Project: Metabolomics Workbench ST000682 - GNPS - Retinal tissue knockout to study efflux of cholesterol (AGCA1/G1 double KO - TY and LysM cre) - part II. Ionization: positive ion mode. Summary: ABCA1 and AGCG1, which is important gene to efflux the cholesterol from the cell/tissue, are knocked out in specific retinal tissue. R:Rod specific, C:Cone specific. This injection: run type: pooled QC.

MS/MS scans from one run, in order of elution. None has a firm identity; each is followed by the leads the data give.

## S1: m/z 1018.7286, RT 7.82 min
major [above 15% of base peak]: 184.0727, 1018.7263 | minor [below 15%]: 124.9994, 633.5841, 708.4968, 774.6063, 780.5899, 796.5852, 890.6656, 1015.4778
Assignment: Likely the lipid PC 54:12 (C62H100NO8P, [M+H]+).
Peak formulas, by exact mass: m/z 124.9994 C2H6O4P+; m/z 184.0727 C5H15NO4P+; m/z 633.5841 C41H77O4+; m/z 1018.7263 C62H101NO8P+ (precursor)

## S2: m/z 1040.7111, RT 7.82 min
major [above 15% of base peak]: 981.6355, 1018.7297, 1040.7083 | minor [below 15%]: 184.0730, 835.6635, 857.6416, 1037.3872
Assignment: Ion formula C62H100NNaO8P+; adduct and structure open.

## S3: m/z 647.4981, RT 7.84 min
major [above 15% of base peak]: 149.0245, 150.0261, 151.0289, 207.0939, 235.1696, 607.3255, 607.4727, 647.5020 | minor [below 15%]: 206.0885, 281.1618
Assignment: Best ion formula, uncertain: C41H68NaO4+. This ion alone may not settle the call. Some main peaks are unassigned, so the spectrum may be mixed.

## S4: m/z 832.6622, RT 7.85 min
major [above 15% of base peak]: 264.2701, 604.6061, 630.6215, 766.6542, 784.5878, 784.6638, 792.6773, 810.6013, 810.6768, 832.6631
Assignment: Best ion formula, uncertain: C48H91NNaO8+. This scan alone may not settle the call.

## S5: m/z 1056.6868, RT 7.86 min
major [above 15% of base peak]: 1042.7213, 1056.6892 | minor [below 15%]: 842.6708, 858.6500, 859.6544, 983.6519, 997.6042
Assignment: Best ion formula, uncertain: C62H100KNO8P+. This ion alone may not settle the call. Some main peaks are unassigned, so the spectrum may be mixed.

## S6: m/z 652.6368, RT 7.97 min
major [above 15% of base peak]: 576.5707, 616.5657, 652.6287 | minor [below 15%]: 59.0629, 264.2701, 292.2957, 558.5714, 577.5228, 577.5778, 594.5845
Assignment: Reads as inorganic or metal-containing ion.

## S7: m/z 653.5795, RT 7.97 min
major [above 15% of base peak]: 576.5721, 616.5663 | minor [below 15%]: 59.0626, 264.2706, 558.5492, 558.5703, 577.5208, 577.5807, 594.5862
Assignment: Reads as inorganic or metal-containing ion.

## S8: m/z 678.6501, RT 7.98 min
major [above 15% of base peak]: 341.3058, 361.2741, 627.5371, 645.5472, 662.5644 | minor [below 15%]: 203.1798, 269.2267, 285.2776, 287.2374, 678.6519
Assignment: Reads as inorganic or metal-containing ion. This scan alone may not settle the call.

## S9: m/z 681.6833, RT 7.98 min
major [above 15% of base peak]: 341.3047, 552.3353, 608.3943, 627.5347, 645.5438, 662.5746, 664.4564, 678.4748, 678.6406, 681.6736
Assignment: Reads as inorganic or metal-containing ion. This scan alone may not settle the call.

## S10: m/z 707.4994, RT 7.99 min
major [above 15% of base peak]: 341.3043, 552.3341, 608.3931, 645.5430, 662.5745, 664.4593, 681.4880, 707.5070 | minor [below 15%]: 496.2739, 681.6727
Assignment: Best ion formula, uncertain: C43H72KO5+. This ion alone may not settle the call. Some main peaks are unassigned, so the spectrum may be mixed.

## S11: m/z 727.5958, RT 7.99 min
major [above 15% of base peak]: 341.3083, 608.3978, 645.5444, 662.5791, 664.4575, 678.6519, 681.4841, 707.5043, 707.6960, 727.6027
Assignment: Best ion formula, uncertain: C45H79N2O5+. This ion alone may not settle the call. Some main peaks are unassigned, so the spectrum may be mixed.

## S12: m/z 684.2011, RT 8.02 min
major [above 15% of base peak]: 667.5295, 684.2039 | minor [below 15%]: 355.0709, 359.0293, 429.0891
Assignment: Reads as siloxane background ion. This scan alone may not settle the call.

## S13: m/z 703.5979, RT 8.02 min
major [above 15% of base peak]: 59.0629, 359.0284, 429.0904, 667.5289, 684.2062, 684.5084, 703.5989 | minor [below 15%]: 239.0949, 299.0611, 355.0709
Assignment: Ion formula C43H79N2O5+; adduct and structure open. This ion alone may not settle the call. Some main peaks are unassigned, so the spectrum may be mixed.

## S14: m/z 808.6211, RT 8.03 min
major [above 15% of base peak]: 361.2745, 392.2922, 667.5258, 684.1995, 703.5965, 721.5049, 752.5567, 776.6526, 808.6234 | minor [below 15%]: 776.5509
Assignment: Best ion formula, uncertain: C47H87NO7P+.
Peak formulas, by exact mass: m/z 361.2745 C23H37O3+; m/z 392.2922 C20H43NO4P+; m/z 703.5965 C41H84O6P+; m/z 752.5567 C43H79NO7P+; m/z 808.6234 C47H87NO7P+ (precursor)

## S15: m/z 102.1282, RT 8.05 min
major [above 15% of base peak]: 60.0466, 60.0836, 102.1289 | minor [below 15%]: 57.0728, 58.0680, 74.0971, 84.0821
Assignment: Best ion formula, uncertain: C6H16N+.

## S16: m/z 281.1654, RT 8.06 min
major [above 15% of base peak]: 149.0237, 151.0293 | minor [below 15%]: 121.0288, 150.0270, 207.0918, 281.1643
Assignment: C16H23O4+; most likely C16H22O4 as [M+H]+. No structure assigned. What was isolated is the M+2 isotope of that ion.

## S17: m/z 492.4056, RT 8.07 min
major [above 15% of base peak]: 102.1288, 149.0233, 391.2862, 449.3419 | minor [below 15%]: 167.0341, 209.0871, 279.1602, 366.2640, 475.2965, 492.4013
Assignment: Best ion formula, uncertain: C30H54NO4+. This scan alone may not settle the call.
Peak formulas, by exact mass: m/z 102.1288 C6H16N+; m/z 149.0233 C8H5O3+; m/z 167.0341 C8H7O4+; m/z 279.1602 C16H23O4+; m/z 366.2640 C21H36NO4+; m/z 391.2862 C24H39O4+; m/z 492.4013 C30H54NO4+ (precursor)

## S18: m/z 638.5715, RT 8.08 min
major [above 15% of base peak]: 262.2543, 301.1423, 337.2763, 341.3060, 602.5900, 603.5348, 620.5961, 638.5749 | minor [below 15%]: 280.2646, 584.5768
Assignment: Ion formula C39H76NO5+; adduct and structure open.
Peak formulas, by exact mass: m/z 262.2543 C18H32N+; m/z 280.2646 C18H34NO+; m/z 341.3060 C21H41O3+; m/z 603.5348 C39H71O4+; m/z 638.5749 C39H76NO5+ (precursor)

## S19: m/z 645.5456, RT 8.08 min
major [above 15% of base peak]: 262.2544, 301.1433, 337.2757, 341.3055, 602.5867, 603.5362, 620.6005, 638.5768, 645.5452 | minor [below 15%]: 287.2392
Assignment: Best ion formula, uncertain: C41H73O5+. This scan alone may not settle the call.
Peak formulas, by exact mass: m/z 287.2392 C20H31O+; m/z 337.2757 C21H37O3+; m/z 341.3055 C21H41O3+; m/z 603.5362 C39H71O4+; m/z 645.5452 C41H73O5+ (precursor)

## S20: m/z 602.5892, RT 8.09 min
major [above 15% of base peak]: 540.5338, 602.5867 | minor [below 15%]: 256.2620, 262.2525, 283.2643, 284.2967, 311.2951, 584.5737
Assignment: Best ion formula, uncertain: C40H76NO2+. Some main peaks are unassigned, so the spectrum may be mixed.

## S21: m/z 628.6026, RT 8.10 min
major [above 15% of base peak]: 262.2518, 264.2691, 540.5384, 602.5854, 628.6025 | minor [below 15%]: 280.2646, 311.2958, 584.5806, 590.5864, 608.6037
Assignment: Best ion formula, uncertain: C42H78NO2+.
Peak formulas, by exact mass: m/z 262.2518 C18H32N+; m/z 264.2691 C18H34N+; m/z 280.2646 C18H34NO+; m/z 311.2958 C20H39O2+; m/z 584.5806 C40H74NO+; m/z 590.5864 C39H76NO2+; m/z 602.5854 C40H76NO2+; m/z 628.6025 C42H78NO2+ (precursor)

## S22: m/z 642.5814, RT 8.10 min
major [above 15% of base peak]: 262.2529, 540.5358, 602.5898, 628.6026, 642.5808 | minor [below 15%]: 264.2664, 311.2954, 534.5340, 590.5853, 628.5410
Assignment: Best ion formula, uncertain: C40H77NNaO3+.
Peak formulas, by exact mass: m/z 262.2529 C18H32N+; m/z 264.2664 C16H35NNa+; m/z 311.2954 C20H39O2+; m/z 540.5358 C34H70NO3+; m/z 602.5898 C40H76NO2+; m/z 642.5808 C40H77NNaO3+ (precursor)

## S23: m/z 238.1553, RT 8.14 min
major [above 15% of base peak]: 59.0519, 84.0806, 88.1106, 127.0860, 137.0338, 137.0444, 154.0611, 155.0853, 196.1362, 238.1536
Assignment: Fragments with one fitting formula: 84.0806 C5H10N+. Possible markers: 84.0806 (lysine or pipecolate immonium).

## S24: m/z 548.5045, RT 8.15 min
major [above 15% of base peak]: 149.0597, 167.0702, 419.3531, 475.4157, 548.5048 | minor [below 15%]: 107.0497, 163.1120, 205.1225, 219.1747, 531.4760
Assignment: Likely Irganox 1076, CCCCCCCCCCCCCCCCCCOC(=O)CCc1cc(C(C)(C)C)c(O)c(C(C)(C)C)c1 or a close isomer (C35H62O3, [M+NH4]+).
Peak formulas, by exact mass: m/z 107.0497 C7H7O+; m/z 149.0597 C9H9O2+; m/z 163.1120 C11H15O+; m/z 167.0702 C9H11O3+; m/z 419.3531 C27H47O3+; m/z 475.4157 C31H55O3+; m/z 531.4760 C35H63O3+; m/z 548.5048 C35H66NO3+ (precursor)
Structure candidates for C35H62O3 [M+NH4]+, most likely first: Irganox 1076, CCCCCCCCCCCCCCCCCCOC(=O)CCc1cc(C(C)(C)C)c(O)c(C(C)(C)C)c1 77%; octadecyl 3-(2,3-ditert-butyl-4-hydroxyphenyl)propanoate, CCCCCCCCCCCCCCCCCCOC(=O)CCc1ccc(O)c(C(C)(C)C)c1C(C)(C)C 3%; not listed 20%

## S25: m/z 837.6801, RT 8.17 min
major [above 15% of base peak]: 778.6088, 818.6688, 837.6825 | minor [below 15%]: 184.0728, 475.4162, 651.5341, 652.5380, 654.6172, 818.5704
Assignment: C47H95N2NaO6P+; most likely C47H95N2O6P as [M+Na]+. No structure assigned.
Peak formulas, by exact mass: m/z 652.5380 C37H76NNaO4P+; m/z 778.6088 C44H86NNaO6P+; m/z 837.6825 C47H95N2NaO6P+ (precursor)

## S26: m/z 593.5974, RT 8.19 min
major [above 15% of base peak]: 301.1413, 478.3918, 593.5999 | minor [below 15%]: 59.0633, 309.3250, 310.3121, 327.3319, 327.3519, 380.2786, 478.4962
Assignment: Best ion formula, uncertain: C38H77N2O2+. This scan alone may not settle the call. Some main peaks are unassigned, so the spectrum may be mixed.

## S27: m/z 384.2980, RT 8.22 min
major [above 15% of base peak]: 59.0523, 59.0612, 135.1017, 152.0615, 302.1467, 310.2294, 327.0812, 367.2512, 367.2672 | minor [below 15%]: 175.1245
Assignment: Fragments with one fitting formula: 135.1017 C6H15O3+, 59.0612 C2H7N2+.

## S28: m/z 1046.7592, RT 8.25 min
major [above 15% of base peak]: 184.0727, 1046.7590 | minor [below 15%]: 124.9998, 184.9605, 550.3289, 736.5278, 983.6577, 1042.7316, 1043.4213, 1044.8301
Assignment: C64H105NO8P+; most likely C64H104NO8P as [M+H]+. No structure assigned.
Peak formulas, by exact mass: m/z 124.9998 C2H6O4P+; m/z 184.0727 C5H15NO4P+; m/z 1046.7590 C64H105NO8P+ (precursor)

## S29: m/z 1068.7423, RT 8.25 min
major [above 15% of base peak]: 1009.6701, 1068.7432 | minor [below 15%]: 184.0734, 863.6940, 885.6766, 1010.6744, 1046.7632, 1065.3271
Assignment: C64H104NNaO8P+; most likely C64H104NO8P as [M+Na]+. No structure assigned.
Peak formulas, by exact mass: m/z 1009.6701 C61H95NaO8P+; m/z 1068.7432 C64H104NNaO8P+ (precursor)

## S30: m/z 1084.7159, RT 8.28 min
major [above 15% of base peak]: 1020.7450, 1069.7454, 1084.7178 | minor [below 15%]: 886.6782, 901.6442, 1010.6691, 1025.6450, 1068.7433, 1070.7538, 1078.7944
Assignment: Best ion formula, uncertain: C64H104KNO8P+. This ion alone may not settle the call.

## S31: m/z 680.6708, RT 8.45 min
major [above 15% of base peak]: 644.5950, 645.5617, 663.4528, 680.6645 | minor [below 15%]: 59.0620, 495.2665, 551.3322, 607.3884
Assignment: Reads as inorganic or metal-containing ion. This scan alone may not settle the call.

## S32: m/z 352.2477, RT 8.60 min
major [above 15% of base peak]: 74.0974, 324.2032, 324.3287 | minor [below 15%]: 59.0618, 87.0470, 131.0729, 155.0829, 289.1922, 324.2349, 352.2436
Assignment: Best ion formula, uncertain: C20H34NO4+. This scan alone may not settle the call.
Peak formulas, by exact mass: m/z 74.0974 C4H12N+

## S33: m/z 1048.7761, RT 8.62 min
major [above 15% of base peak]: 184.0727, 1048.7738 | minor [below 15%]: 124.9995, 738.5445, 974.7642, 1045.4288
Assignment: Best ion formula, uncertain: C64H107NO8P+.
Peak formulas, by exact mass: m/z 184.0727 C5H15NO4P+; m/z 1048.7738 C64H107NO8P+ (precursor)

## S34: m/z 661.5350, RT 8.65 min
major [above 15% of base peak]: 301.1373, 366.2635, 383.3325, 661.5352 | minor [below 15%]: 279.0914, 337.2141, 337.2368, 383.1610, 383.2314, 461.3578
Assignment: Ion formula C39H74NaO6+; adduct and structure open. This scan alone may not settle the call.
